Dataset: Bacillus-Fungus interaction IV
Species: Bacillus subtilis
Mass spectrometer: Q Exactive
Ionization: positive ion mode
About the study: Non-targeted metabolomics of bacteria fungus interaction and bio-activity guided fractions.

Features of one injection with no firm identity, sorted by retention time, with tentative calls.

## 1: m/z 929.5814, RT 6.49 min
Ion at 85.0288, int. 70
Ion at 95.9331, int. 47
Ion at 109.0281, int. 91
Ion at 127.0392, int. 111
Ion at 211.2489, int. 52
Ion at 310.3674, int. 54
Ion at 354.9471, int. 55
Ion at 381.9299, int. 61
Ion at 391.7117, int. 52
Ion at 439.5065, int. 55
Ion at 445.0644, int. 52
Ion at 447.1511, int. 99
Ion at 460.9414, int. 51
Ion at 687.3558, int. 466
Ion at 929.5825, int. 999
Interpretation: Best ion formula, uncertain: C44H85N2O18+.
Ranked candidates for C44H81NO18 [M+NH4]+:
  iGb3Cer d18:1/8:0, CCCCCCCCCCCCCC=CC(O)C(COC1OC(CO)C(OC2OC(CO)C(O)C(OC3OC(CO)C(O)C(O)C3O)C2O)C(O)C1O)NC(=O)CCCCCCC, p=16%
  CCCCCCCCCCCCCC=CC(O)C(COC1OC(CO)C(OC2OC(CO)C(OC3OC(CO)C(O)C(O)C3O)C(O)C2O)C(O)C1O)NC(=O)CCCCCCC, p=6%
  CCCCC=CC(O)C(COC1OC(CO)C(OC2OC(CO)C(OC3OC(CO)C(O)C(O)C3O)C(O)C2O)C(O)C1O)NC(=O)CCCCCCCCCCCCCCCC, p=4%
  CCCCCCCCCCCCCCCC=CC(O)C(COC1OC(CO)C(OC2OC(CO)C(OC3OC(CO)C(O)C(O)C3O)C(O)C2O)C(O)C1O)NC(=O)CCCCC, p=4%
  CCCCCCCCC=CCCCCCCCC(=O)NC(COC1OC(CO)C(OC2OC(CO)C(OC3OC(CO)C(O)C(O)C3O)C(O)C2O)C(O)C1O)C(O)CCCCC, p=3%
  not listed, p=67%

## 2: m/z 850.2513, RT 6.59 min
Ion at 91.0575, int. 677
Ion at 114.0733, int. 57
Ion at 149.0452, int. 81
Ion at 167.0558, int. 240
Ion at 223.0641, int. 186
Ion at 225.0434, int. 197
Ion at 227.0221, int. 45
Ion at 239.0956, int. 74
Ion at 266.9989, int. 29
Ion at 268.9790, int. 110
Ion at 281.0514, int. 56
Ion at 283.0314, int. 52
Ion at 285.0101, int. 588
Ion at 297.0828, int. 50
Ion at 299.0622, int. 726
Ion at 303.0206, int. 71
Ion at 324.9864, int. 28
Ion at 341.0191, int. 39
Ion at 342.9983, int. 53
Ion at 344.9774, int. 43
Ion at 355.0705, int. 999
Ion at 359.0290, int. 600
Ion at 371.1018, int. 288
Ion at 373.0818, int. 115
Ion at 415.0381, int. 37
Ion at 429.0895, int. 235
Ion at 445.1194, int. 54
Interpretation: Reads as siloxane background ion.

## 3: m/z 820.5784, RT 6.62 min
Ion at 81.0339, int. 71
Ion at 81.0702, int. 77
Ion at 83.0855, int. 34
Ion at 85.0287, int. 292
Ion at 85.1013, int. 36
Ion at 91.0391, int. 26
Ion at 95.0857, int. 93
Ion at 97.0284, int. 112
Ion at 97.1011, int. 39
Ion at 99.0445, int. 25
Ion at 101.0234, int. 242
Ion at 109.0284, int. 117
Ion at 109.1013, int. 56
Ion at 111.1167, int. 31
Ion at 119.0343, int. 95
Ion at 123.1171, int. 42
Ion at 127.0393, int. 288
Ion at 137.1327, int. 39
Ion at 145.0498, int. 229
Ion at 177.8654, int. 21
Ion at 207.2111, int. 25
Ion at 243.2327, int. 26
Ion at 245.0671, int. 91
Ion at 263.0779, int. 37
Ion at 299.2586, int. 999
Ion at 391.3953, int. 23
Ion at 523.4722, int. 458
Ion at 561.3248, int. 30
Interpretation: Small ions: 127.0393 C6H7O3+, 109.1013 C8H13+, 101.0234 C4H5O3+, 95.0857 C7H11+, 85.0287 C4H5O2+, 81.0702 C6H9+, 81.0339 C5H5O+.

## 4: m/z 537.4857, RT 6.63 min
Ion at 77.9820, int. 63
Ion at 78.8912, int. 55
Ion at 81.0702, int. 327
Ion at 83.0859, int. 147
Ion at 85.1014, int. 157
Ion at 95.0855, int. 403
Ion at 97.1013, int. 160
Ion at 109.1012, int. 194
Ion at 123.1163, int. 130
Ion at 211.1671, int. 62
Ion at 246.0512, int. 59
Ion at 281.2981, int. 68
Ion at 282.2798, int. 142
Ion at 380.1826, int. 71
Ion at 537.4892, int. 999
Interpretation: Small ions: 123.1163 C9H15+, 109.1012 C8H13+, 97.1013 C7H13+, 95.0855 C7H11+, 85.1014 C6H13+, 83.0859 C6H11+, 81.0702 C6H9+.

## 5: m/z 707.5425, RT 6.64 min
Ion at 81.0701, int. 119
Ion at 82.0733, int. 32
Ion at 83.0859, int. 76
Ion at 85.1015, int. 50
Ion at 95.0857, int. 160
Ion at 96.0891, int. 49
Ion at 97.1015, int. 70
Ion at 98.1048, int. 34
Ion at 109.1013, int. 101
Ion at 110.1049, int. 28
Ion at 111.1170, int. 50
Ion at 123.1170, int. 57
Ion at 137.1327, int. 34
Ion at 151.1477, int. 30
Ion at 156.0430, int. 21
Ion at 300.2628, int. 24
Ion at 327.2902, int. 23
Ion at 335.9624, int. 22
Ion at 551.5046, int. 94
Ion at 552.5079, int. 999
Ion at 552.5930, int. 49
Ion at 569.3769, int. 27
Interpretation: Composition C38H77NO8P+; not identified further. The selected precursor is its M+1 isotope peak.

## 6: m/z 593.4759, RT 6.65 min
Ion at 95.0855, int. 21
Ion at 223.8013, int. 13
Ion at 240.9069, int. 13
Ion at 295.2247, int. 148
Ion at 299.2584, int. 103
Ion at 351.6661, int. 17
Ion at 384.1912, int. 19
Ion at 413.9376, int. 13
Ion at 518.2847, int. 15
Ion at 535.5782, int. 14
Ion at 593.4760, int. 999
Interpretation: C34H66NaO6+; most likely C34H66O6 as [M+Na]+. No structure assigned. Another ion of the same compound would help confirm this.

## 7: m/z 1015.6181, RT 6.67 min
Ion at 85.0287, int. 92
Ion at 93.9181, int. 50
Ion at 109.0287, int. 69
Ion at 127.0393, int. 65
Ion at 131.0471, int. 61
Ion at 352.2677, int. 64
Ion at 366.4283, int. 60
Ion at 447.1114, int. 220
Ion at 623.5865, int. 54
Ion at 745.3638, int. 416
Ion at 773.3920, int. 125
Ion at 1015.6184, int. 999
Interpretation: Small ions: 127.0393 C6H7O3+, 109.0287 C6H5O2+, 85.0287 C4H5O2+.

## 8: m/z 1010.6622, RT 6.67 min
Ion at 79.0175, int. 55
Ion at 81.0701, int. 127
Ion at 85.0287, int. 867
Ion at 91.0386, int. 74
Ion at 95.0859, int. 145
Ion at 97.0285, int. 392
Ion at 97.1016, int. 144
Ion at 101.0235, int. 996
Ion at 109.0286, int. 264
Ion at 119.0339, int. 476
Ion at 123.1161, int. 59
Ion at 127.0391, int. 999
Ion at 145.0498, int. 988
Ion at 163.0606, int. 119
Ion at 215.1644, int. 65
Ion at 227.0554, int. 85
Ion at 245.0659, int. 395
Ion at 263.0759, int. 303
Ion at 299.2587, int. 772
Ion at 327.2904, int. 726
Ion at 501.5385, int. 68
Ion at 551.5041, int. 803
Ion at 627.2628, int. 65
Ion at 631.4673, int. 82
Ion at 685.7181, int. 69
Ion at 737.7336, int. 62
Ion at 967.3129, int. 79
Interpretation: Small ions: 109.0286 C6H5O2+, 101.0235 C4H5O3+, 97.1016 C7H13+, 95.0859 C7H11+, 91.0386 C3H7O3+, 85.0287 C4H5O2+, 81.0701 C6H9+, 79.0175 C5H3O+.

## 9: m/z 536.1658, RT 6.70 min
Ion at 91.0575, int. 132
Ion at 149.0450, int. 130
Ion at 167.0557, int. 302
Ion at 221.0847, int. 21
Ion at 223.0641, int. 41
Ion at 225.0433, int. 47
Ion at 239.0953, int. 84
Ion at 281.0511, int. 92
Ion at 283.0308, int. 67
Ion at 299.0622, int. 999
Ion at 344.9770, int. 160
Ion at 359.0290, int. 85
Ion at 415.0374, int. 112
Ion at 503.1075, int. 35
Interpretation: Reads as siloxane background ion.

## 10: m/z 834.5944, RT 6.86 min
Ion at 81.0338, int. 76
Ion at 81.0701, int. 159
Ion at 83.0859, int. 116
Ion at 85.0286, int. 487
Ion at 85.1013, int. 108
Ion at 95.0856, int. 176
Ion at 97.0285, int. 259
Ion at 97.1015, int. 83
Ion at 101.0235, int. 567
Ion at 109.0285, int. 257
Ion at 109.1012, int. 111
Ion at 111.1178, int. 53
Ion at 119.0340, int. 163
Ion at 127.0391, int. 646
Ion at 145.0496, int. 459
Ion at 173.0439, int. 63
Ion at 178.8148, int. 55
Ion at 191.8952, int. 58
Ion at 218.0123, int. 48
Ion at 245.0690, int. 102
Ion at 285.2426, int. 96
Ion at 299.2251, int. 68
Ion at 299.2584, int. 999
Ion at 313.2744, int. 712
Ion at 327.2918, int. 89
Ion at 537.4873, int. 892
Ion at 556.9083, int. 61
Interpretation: Best ion formula, uncertain: C44H84NO13+.

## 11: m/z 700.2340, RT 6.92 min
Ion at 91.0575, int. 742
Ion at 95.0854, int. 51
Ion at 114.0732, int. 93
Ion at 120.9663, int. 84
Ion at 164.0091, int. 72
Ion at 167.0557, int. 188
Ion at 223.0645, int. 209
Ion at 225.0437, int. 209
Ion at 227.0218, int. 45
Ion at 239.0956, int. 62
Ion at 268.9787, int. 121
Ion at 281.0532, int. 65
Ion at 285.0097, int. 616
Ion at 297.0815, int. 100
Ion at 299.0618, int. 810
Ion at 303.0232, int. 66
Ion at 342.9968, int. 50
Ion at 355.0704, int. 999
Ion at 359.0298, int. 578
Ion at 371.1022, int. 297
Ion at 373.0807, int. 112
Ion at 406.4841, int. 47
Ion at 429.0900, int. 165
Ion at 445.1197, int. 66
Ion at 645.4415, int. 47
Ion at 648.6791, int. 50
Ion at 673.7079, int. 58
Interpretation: Reads as siloxane background ion.

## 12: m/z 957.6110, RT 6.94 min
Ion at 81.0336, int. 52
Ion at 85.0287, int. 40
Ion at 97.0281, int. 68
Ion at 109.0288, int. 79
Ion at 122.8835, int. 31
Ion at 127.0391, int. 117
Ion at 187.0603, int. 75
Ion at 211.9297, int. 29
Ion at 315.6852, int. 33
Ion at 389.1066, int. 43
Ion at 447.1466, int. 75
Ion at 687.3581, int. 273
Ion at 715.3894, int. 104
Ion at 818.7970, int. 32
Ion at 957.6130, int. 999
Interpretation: Small ions: 109.0288 C6H5O2+, 85.0287 C4H5O2+, 81.0336 C5H5O+.

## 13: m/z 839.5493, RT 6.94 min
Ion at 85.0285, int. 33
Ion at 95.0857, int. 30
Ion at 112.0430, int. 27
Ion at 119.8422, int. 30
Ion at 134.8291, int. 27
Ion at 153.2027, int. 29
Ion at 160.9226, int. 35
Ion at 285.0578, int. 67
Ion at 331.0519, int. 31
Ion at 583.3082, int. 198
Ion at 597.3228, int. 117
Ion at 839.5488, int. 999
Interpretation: Small ions: 95.0857 C7H11+, 85.0285 C4H5O2+.

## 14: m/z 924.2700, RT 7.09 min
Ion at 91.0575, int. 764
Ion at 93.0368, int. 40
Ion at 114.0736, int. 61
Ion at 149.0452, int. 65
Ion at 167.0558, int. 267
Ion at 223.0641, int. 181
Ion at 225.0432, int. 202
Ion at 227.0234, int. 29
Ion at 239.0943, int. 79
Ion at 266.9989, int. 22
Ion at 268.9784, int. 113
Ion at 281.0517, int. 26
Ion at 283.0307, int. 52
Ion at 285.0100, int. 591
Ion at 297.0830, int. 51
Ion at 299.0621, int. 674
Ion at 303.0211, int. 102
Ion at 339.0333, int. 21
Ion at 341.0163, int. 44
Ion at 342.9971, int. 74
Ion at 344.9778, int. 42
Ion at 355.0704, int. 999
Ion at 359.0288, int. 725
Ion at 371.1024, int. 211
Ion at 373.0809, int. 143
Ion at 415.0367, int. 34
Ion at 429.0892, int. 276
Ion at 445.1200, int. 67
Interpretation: Reads as siloxane background ion.

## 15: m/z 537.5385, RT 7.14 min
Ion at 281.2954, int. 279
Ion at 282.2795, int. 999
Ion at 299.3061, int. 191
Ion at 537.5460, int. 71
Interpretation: Likely N-[2-(hexadecanoylamino)ethyl]hexadecanamide, CCCCCCCCCCCCCCCC(=O)NCCNC(=O)CCCCCCCCCCCCCCC or a close isomer (C34H68N2O2, [M+H]+). Class: Fatty Acyls.
Ranked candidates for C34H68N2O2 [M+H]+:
  N-[2-(hexadecanoylamino)ethyl]hexadecanamide, CCCCCCCCCCCCCCCC(=O)NCCNC(=O)CCCCCCCCCCCCCCC, p=73%
  2-hexyl-N-[2-(2-hexyldecanoylamino)ethyl]decanamide, CCCCCCCCC(CCCCCC)C(=O)NCCNC(=O)C(CCCCCC)CCCCCCCC, p=4%
  not listed, p=23%

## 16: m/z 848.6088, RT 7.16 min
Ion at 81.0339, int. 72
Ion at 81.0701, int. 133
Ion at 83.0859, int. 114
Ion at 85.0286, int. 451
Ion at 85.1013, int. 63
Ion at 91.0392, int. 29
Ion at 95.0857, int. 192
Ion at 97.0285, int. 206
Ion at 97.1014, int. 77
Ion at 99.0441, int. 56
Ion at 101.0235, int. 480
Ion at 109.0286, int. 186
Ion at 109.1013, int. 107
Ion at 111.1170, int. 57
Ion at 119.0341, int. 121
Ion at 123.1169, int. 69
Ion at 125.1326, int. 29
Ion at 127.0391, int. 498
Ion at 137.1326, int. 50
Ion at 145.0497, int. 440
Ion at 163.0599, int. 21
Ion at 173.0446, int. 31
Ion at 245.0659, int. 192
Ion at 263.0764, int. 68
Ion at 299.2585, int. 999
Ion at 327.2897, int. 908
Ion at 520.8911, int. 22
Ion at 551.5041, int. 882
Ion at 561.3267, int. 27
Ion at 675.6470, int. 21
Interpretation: Small ions: 109.1013 C8H13+, 109.0286 C6H5O2+, 101.0235 C4H5O3+, 97.0285 C5H5O2+, 95.0857 C7H11+, 85.0286 C4H5O2+, 83.0859 C6H11+, 81.0701 C6H9+.
